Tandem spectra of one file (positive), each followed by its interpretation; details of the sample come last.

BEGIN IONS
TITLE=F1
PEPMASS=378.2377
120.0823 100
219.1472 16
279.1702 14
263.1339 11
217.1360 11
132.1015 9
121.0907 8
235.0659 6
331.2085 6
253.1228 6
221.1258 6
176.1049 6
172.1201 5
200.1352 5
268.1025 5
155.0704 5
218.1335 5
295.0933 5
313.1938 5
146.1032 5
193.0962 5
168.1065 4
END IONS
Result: C20H32N3O4+; most likely C20H31N3O4 as [M+H]+. No structure assigned. This scan alone may not settle the call. Confidence 0.74. RT = 249 s.
Structure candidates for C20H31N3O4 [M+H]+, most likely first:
Phe-Val-Ile, CCC(C)C(NC(=O)C(NC(=O)C(N)Cc1ccccc1)C(C)C)C(=O)O, p=17%
Phe-Val-Leu, CC(C)CC(NC(=O)C(NC(=O)C(N)Cc1ccccc1)C(C)C)C(=O)O, p=7%
Val-Phe-Ile, CCC(C)C(NC(=O)C(Cc1ccccc1)NC(=O)C(N)C(C)C)C(=O)O, p=6%
Leu-Phe-Val, CC(C)CC(N)C(=O)NC(Cc1ccccc1)C(=O)NC(C(=O)O)C(C)C, p=5%
Val-Phe-Leu, CC(C)CC(NC(=O)C(Cc1ccccc1)NC(=O)C(N)C(C)C)C(=O)O, p=4%
not listed, p=61%
Peak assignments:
120.0823 C8H10N+
132.1015 C6H14NO2+
155.0704 C8H11O3+
193.0962 C10H13N2O2+
217.1360 C13H17N2O+
253.1228 C17H17O2+
279.1702 C15H23N2O3+ (loss of C5H9NO)
313.1938 C19H25N2O2+ (loss of CH7NO2)

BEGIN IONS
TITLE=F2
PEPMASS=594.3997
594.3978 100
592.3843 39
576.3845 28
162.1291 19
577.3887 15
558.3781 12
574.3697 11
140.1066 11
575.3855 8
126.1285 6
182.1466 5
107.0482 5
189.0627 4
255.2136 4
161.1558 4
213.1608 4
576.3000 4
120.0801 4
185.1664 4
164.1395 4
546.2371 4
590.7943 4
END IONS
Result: Best ion formula, uncertain: C33H56NO8+. This scan alone may not settle the call. Confidence 0.78. RT = 274 s.
Peak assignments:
107.0482 C7H7O+
120.0801 C8H10N+
126.1285 C8H16N+
140.1066 C8H14NO+
162.1291 C11H16N+
255.2136 C19H27+
558.3781 C33H52NO6+ (loss of 2 H2O)
576.3845 C33H54NO7+ (loss of H2O)
594.3978 C33H56NO8+ (precursor)

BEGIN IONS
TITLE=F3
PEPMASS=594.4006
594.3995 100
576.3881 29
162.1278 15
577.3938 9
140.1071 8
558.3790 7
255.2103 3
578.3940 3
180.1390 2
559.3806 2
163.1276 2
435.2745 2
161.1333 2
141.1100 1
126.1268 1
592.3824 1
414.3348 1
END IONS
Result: C33H56NO8+; most likely C33H55NO8 as [M+H]+. No structure assigned. Confidence 0.90. RT = 278 s.
Peak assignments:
126.1268 C8H16N+
140.1071 C8H14NO+
161.1333 C12H17+
162.1278 C11H16N+
180.1390 C11H18NO+
255.2103 C19H27+
414.3348 C27H44NO2+
435.2745 C25H39O6+
558.3790 C33H52NO6+ (loss of 2 H2O)
576.3881 C33H54NO7+ (loss of H2O)
594.3995 C33H56NO8+ (precursor)

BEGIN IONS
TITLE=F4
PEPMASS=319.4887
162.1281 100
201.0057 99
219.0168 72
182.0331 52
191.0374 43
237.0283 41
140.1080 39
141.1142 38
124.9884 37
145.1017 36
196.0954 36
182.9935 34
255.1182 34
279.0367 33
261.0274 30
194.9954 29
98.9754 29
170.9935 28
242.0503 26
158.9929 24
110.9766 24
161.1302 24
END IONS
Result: No annotation. RT = 281 s

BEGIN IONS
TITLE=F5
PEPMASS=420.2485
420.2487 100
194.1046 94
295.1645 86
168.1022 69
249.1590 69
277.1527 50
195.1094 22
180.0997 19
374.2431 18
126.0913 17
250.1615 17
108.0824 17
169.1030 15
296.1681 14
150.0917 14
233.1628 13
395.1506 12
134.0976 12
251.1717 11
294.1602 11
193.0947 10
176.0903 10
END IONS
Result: Best ion formula, uncertain: C22H34N3O5+. Confidence 0.75. RT = 284 s.
Peak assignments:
108.0824 C7H10N+
126.0913 C7H12NO+
134.0976 C9H12N+
150.0917 C9H12NO+
168.1022 C9H14NO2+
176.0903 C7H14NO4+
249.1590 C14H21N2O2+
277.1527 C15H21N2O3+
295.1645 C15H23N2O4+
374.2431 C21H32N3O3+ (loss of CH2O2)
420.2487 C22H34N3O5+ (precursor)

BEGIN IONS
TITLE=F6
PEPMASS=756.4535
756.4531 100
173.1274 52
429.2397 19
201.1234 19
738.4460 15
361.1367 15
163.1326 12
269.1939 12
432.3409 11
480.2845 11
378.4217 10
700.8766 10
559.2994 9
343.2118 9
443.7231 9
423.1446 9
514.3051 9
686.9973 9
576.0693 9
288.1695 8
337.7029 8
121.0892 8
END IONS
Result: Neutral losses: H2O to 738.4460. Small ions: 163.1326 C8H19O3+. RT = 288 s

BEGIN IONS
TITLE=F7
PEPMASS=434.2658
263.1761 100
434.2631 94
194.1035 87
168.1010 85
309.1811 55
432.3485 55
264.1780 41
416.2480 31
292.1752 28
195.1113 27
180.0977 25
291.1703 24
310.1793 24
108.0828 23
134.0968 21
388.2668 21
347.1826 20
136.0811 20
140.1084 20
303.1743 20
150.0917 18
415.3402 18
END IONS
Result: The ion is C23H36N3O5+. This scan alone may not settle the call. Confidence 0.92. RT = 302 s.
Peak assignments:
134.0968 C9H12N+
140.1084 C8H14NO+
150.0917 C9H12NO+
168.1010 C9H14NO2+
180.0977 C5H14N3O4+
194.1035 C7H16NO5+
195.1113 C10H15N2O2+
263.1761 C15H23N2O2+
291.1703 C16H23N2O3+
303.1743 C22H23O+
309.1811 C16H25N2O4+
347.1826 C20H27O5+ (loss of C3H9N3)
434.2631 C23H36N3O5+ (precursor)

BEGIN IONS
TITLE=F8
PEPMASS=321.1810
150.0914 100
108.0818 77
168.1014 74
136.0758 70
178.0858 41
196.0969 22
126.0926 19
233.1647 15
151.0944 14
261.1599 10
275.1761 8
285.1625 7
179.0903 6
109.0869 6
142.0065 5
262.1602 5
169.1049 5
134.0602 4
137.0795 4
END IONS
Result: C17H25N2O4+; most likely C17H24N2O4 as [M+H]+. No structure assigned. Confidence 0.89. RT = 305 s.
Peak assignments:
108.0818 C7H10N+
126.0926 C7H12NO+
134.0602 C8H8NO+
136.0758 C8H10NO+
150.0914 C9H12NO+
168.1014 C9H14NO2+
178.0858 C10H12NO2+
196.0969 C10H14NO3+
233.1647 C14H21N2O+ (loss of C3H4O3)
261.1599 C15H21N2O2+ (loss of C2H4O2)
275.1761 C16H23N2O2+ (loss of CH2O2)
285.1625 C17H21N2O2+ (loss of 2 H2O)

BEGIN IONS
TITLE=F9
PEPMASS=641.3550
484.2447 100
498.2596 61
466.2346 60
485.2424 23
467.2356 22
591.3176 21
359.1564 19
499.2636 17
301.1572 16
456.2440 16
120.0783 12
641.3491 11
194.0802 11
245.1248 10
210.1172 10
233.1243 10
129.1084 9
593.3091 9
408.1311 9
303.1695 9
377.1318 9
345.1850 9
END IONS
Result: Best ion formula, uncertain: C34H49N4O8+. Another ion of the same compound would help confirm this. Confidence 0.76. RT = 307 s.
Peak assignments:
194.0802 C10H12NO3+
233.1243 C8H17N4O4+
245.1248 C9H17N4O4+
377.1318 C18H21N2O7+
485.2424 C25H33N4O6+
591.3176 C33H43N4O6+ (loss of CH6O2)
641.3491 C34H49N4O8+ (precursor)

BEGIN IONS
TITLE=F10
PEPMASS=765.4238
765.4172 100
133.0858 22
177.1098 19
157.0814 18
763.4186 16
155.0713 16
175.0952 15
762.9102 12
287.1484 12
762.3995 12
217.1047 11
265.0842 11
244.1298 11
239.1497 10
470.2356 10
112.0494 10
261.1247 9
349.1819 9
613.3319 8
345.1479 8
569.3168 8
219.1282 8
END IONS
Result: Best ion formula, uncertain: C37H65O16+. This scan alone may not settle the call. Confidence 0.75. RT = 311 s.
Structure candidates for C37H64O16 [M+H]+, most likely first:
O=C(O)CCCCC(=O)OCCOCCOCCOCCOCCOCCOCCOCCOCCOCCOCCOCCOCc1ccccc1, p=10%
not listed, p=90%
Peak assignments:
133.0858 C6H13O3+
155.0713 C8H11O3+
175.0952 C8H15O4+
217.1047 C10H17O5+
239.1497 C10H23O6+
261.1247 C19H17O+
265.0842 C17H13O3+
287.1484 C14H23O6+
345.1479 C23H21O3+
569.3168 C26H49O13+

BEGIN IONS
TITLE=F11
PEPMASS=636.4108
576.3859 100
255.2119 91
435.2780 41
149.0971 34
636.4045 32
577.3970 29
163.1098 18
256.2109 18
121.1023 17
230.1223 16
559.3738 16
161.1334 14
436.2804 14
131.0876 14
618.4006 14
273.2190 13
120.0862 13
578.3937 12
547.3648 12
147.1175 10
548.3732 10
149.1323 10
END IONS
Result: C35H58NO9+; most likely C35H57NO9 as [M+H]+. No structure assigned. Class: Steroids and steroid derivatives. Confidence 0.90. RT = 314 s.
Structure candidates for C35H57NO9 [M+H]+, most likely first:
CC(=O)OC1CC(C)CNC12OC1CC3C4CCC5CC(OC6OC(CO)C(O)C(O)C6O)CCC5(C)C4CCC3(C)C1C2C (in silico), p=19%
not listed, p=81%
Peak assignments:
121.1023 C9H13+
147.1175 C11H15+
149.0971 C10H13O+
149.1323 C11H17+
161.1334 C12H17+
255.2119 C19H27+
273.2190 C19H29O+
435.2780 C25H39O6+
547.3648 C32H51O7+ (loss of C3H7NO2)
576.3859 C33H54NO7+ (loss of C2H4O2)
618.4006 C35H56NO8+ (loss of H2O)
636.4045 C35H58NO9+ (precursor)

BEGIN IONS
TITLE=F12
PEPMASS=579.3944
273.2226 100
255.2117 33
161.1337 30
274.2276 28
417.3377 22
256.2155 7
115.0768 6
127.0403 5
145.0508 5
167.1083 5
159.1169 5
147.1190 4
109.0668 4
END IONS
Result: [M+H]+ of C33H54O8; a weak lead is Timosaponin a1, CC1CCC2(OC1)OC1CC3C4CCC5CC(OC6OC(CO)C(O)C(O)C6O)CCC5(C)C4CCC3(C)C1C2C or something close to it. This scan alone may not settle the call. Confidence 0.67. RT = 318 s.
Structure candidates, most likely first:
Timosaponin a1, CC1CCC2(OC1)OC1CC3C4CCC5CC(OC6OC(CO)C(O)C(O)C6O)CCC5(C)C4CCC3(C)C1C2C as [M+H]+, p=18%
Asparagoside B, CC(CCC1(O)OC2CC3C4CCC5CC(O)CCC5(C)C4CCC3(C)C2C1C)COC1OC(CO)C(O)C(O)C1O as [M+H-H2O]+, p=6%
not listed, p=76%
Peak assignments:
115.0768 C6H11O2+
127.0403 C6H7O3+
145.0508 C6H9O4+
159.1169 C12H15+
161.1337 C12H17+
167.1083 C10H15O2+
255.2117 C19H27+
273.2226 C19H29O+
417.3377 C27H45O3+

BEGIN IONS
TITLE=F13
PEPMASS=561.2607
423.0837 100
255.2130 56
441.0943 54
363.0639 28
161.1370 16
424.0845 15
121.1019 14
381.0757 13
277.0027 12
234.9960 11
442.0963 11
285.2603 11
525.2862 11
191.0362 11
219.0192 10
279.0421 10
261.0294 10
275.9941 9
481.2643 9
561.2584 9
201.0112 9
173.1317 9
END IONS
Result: Neutral losses: HCl to 525.2862. Small ions: 121.1019 C9H13+. RT = 318 s

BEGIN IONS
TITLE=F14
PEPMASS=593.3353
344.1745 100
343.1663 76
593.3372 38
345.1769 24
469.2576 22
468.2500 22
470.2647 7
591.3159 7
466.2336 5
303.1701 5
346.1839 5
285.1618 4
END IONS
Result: C33H45N4O6+; most likely C33H44N4O6 as [M+H]+. No structure assigned. Confidence 0.86. RT = 320 s.
Structure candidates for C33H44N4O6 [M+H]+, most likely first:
CCC1=C(C)C(=O)NC1CC1=NC(=Cc2[nH]c(CC3NC(=O)C(CC)C3C)c(C)c2CCC(=O)O)C(CCC(=O)O)=C1C (in silico), p=12%
CCC=C(C)C(Cc1[nH]c(C=C2N=C(CC3NC(=O)C(C)=C3CC)C(C)=C2CCC(=O)O)c(CCC(=O)O)c1C)NC=O, p=4%
not listed, p=84%
Peak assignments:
344.1745 C22H22N3O+
469.2576 C28H37O6+
593.3372 C33H45N4O6+ (precursor)

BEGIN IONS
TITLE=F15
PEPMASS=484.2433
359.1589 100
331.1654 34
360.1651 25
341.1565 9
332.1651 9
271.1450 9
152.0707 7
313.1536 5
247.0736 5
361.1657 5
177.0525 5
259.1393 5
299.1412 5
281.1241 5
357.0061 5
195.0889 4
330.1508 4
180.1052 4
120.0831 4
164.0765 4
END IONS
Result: Best ion formula, uncertain: C26H34N3O6+. Confidence 0.66. RT = 343 s.
Peak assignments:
152.0707 C8H10NO2+
177.0525 C5H9N2O5+
271.1450 C16H19N2O2+
299.1412 C17H19N2O3+
313.1536 C18H21N2O3+
331.1654 C18H23N2O4+
332.1651 C22H22NO2+
341.1565 C24H21O2+
359.1589 C19H23N2O5+

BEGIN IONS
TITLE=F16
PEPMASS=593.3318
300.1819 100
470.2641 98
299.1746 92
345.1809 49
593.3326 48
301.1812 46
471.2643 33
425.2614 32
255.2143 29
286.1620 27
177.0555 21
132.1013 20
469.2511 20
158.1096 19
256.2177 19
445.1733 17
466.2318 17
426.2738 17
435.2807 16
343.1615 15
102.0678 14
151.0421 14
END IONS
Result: C33H45N4O6+; most likely C33H44N4O6 as [M+H]+. No structure assigned. This scan alone may not settle the call. Confidence 0.83. RT = 345 s.
Structure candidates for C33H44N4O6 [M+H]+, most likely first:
Urobilinogen, CCC1=C(C)C(Cc2[nH]c(Cc3[nH]c(CC4NC(=O)C(C)=C4CC)c(C)c3CCC(=O)O)c(CCC(=O)O)c2C)NC1=O, p=38%
not listed, p=62%
Peak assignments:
132.1013 C6H14NO2+
177.0555 C10H9O3+
300.1819 C15H26NO5+
301.1812 C19H25O3+
426.2738 C25H36N3O3+
466.2318 C26H32N3O5+
469.2511 C30H33N2O3+
593.3326 C33H45N4O6+ (precursor)

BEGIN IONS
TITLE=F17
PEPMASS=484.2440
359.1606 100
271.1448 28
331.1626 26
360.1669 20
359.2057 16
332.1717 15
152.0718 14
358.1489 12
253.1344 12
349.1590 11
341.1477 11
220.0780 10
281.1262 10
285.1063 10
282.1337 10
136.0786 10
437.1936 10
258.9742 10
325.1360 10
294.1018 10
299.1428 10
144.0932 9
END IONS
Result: Best ion formula, uncertain: C26H34N3O6+. Class: Tetrapyrroles and derivatives. This scan alone may not settle the call. Confidence 0.89. RT = 345 s.
Peak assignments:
152.0718 C8H10NO2+
220.0780 C15H10NO+
253.1344 C16H17N2O+
271.1448 C16H19N2O2+
282.1337 C14H20NO5+
285.1063 C12H17N2O6+
299.1428 C17H19N2O3+
325.1360 C15H21N2O6+
331.1626 C18H23N2O4+
341.1477 C19H21N2O4+

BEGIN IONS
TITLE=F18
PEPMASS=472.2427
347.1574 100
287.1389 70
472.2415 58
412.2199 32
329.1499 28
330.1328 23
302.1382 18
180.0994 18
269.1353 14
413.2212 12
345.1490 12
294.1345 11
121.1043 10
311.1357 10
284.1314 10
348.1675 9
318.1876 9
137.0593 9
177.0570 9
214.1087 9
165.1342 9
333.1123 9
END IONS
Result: C25H34N3O6+; most likely C25H33N3O6 as [M+H]+. No structure assigned. This scan alone may not settle the call. Confidence 0.84. RT = 346 s.
Peak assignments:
137.0593 C8H9O2+
214.1087 C10H16NO4+
269.1353 C14H21O5+
284.1314 C17H18NO3+
287.1389 C16H19N2O3+
294.1345 C15H20NO5+
330.1328 C18H20NO5+
345.1490 C23H21O3+
347.1574 C18H23N2O5+
412.2199 C23H30N3O4+ (loss of C2H4O2)
472.2415 C25H34N3O6+ (precursor)

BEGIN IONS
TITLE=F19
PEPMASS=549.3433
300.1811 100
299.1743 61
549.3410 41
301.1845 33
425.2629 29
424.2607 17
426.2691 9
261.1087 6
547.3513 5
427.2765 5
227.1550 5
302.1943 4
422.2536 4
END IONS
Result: C32H45N4O4+; most likely C32H44N4O4 as [M+H]+. No structure assigned. This scan alone may not settle the call. Confidence 0.72. RT = 361 s.
Peak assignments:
227.1550 C15H19N2+
425.2629 C29H33N2O+
427.2765 C29H35N2O+
549.3410 C32H45N4O4+ (precursor)

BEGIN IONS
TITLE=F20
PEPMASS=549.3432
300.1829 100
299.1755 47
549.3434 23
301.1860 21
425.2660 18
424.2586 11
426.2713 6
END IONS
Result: C32H45N4O4+; most likely C32H44N4O4 as [M+H]+. No structure assigned. This scan alone may not settle the call. Confidence 0.84. RT = 362 s.
Peak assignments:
299.1755 C18H23N2O2+
425.2660 C27H37O4+
549.3434 C32H45N4O4+ (precursor)

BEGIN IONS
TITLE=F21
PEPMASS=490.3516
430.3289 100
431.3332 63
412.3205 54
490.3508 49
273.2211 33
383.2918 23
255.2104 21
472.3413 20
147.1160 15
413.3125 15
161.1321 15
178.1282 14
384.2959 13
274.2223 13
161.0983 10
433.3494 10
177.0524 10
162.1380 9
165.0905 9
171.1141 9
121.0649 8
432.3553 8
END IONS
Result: C29H48NO5+; most likely C29H47NO5 as [M+H]+. No structure assigned. Class: Steroids and steroid derivatives. Confidence 0.89. RT = 367 s.
Structure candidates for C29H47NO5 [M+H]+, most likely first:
CC(=O)OC1CC(CO)CNC12OC1CC3C4CCC5CC(O)CCC5(C)C4CCC3(C)C1C2C (in silico), p=15%
CC(=O)OC1CCC2(C)C(CCC3C2CCC2(C)C3CC3OC4(NCC(CO)CC4O)C(C)C32)C1 (in silico), p=3%
not listed, p=82%
Peak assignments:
121.0649 C8H9O+
147.1160 C11H15+
161.1321 C12H17+
165.0905 C10H13O2+
255.2104 C19H27+
273.2211 C19H29O+
383.2918 C26H39O2+
412.3205 C27H42NO2+ (loss of C2H6O3)
430.3289 C27H44NO3+ (loss of C2H4O2)
472.3413 C29H46NO4+ (loss of H2O)
490.3508 C29H48NO5+ (precursor)

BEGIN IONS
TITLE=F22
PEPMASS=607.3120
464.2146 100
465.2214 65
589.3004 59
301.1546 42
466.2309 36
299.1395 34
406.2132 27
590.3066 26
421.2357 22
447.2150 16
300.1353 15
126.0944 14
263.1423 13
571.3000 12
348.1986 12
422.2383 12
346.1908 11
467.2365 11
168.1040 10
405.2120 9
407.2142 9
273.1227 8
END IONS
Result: C33H43N4O7+; most likely C33H42N4O7 as [M+H]+. No structure assigned. Class: Tetrapyrroles and derivatives. This scan alone may not settle the call. Confidence 0.87. RT = 369 s.
Peak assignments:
299.1395 C17H19N2O3+
301.1546 C17H21N2O3+
346.1908 C22H24N3O+
405.2120 C20H29N4O5+
406.2132 C24H28N3O3+
464.2146 C26H30N3O5+
465.2214 C30H29N2O3+
466.2309 C26H32N3O5+
589.3004 C33H41N4O6+ (loss of H2O)

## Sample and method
Sample origin: Homo sapiens
MS platform: maXis
Study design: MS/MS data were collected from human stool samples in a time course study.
Material: stool
Method: maXis instrument, MS/MS
Dataset: Human Stool Study from Human Stool
Repository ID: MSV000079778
